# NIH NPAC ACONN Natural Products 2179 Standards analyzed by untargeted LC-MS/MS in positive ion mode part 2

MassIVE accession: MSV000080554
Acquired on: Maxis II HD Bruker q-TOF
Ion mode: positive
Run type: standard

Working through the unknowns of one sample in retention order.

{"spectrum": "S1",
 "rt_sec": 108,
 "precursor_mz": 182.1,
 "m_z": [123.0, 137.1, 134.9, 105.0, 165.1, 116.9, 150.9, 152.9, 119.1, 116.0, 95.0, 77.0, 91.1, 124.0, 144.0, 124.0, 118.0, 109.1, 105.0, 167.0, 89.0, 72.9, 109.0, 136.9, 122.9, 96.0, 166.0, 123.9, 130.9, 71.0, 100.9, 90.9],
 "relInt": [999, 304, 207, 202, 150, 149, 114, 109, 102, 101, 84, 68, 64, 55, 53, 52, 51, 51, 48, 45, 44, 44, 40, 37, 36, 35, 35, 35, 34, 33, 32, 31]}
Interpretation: Assigned ions: 165.1 C9H9O3+, 137.1 C8H9O2+, 123.0 C7H7O2+. Tentative composition C9H12NO3+.

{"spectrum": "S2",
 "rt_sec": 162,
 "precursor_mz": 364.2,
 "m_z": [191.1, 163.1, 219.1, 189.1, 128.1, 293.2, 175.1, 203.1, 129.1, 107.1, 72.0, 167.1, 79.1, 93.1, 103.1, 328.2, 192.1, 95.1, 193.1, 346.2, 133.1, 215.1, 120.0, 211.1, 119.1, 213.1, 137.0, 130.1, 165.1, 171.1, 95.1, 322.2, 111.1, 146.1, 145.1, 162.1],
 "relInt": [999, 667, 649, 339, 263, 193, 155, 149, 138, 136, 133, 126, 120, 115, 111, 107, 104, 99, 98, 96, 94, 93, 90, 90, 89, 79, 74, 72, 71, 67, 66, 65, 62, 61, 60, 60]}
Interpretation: Peaks explained: 219.1 C12H11O4+, 191.1 C11H11O3+, 163.1 C10H11O2+. Tentative composition C19H26NO6+.

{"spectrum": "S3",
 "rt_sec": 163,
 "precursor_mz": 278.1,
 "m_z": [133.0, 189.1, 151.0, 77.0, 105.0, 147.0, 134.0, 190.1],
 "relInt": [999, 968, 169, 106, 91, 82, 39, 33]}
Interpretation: Assigned ions: 189.1 C12H13O2+, 151.0 C8H7O3+, 133.0 C8H5O2+, 77.0 C6H5+. Tentative composition C15H20NO4+.

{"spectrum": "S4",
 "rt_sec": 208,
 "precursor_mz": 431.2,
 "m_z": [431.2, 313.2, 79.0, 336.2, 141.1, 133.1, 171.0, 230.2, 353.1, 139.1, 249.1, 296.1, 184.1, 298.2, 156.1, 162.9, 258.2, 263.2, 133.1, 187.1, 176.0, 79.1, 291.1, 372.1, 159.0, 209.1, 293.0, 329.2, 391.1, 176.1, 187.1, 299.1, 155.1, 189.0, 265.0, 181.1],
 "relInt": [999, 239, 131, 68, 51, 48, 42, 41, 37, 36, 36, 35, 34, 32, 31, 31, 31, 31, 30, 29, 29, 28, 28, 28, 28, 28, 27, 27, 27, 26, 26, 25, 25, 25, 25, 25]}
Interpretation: Composition C23H36NaO6+; not identified further. A better scan would help confirm this.

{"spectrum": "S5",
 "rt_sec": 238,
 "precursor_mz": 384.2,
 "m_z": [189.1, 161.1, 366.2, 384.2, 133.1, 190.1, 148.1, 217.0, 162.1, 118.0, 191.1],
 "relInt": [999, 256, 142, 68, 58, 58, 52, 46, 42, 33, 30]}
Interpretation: Peaks explained: 366.2 C22H24NO4+, 217.0 C12H9O4+, 189.1 C11H9O3+, 161.1 C10H9O2+, 148.1 C10H14N+, 133.1 C9H9O+. Tentative composition C22H26NO5+.
